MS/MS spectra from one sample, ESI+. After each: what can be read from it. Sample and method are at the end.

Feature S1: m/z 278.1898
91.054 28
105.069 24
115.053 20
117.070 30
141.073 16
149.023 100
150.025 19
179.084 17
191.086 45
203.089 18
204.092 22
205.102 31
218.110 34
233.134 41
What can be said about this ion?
The ion is C20H24N+. This scan alone may not settle the call. Elutes at 7.3 min.

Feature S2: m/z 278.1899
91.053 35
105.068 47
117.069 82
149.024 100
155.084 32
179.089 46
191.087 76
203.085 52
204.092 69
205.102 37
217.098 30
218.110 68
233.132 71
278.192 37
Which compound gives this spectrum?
The ion is C20H24N+. This scan alone may not settle the call. Much of the strong signal is not assigned to this ion. Elutes at 7.9 min.

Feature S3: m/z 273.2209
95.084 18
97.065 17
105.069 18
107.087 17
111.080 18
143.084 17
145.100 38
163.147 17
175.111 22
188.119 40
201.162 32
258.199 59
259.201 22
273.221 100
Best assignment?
Tentative composition C19H29O+. Elutes at 8.0 min.

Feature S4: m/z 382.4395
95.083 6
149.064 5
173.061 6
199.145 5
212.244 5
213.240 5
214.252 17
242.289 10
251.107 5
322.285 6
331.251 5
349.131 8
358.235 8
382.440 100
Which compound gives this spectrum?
Tentative composition C26H56N+. Elutes at 8.2 min.

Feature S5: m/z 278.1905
91.054 30 C7H7+ (loss of C13H17N)
105.072 36
117.068 38
149.023 100
178.077 37
179.086 28 C14H11+ (loss of C6H13N)
191.085 86 C15H11+ (loss of C5H13N)
192.089 26
203.088 26
204.093 34
205.101 48 C16H13+ (loss of C4H11N)
217.103 27
218.110 51
278.192 38 precursor
Best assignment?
The ion is C20H24N+. Class: Dibenzocycloheptenes. Elutes at 8.4 min.

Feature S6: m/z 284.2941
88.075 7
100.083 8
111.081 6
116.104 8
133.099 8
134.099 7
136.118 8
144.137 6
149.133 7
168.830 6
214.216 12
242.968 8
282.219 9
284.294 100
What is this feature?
Tentative composition C18H38NO+. Elutes at 8.5 min.

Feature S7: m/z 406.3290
90.976 13
107.088 9
123.935 9
161.015 9
173.134 9
251.126 8
277.120 11
339.216 12
348.222 8
360.323 100 C24H42NO+ (loss of CH2O2)
361.323 25
363.215 9
381.263 8
406.328 36 precursor
Which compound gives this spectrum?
The ion is C25H44NO3+. This scan alone may not settle the call. Elutes at 8.5 min.
Candidates for C25H43NO3 [M+H]+, with the chance of each: Minaxolone, CCOC1CC2(C)C(CCC3C4CCC(C(C)=O)C4(C)CC(N(C)C)C32)CC1O 12%; 2-amino-3-(4-hexadecoxyphenyl)propanoic acid, CCCCCCCCCCCCCCCCOc1ccc(CC(N)C(=O)O)cc1 6%; other 82%

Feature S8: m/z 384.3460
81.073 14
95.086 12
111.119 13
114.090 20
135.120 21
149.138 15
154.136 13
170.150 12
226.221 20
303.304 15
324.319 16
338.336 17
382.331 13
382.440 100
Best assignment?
Tentative composition C23H46NO3+. This scan alone may not settle the call. Much of the strong signal is not assigned to this ion. Elutes at 8.5 min.

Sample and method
Acquired on: maXis
Run type: blank
Method: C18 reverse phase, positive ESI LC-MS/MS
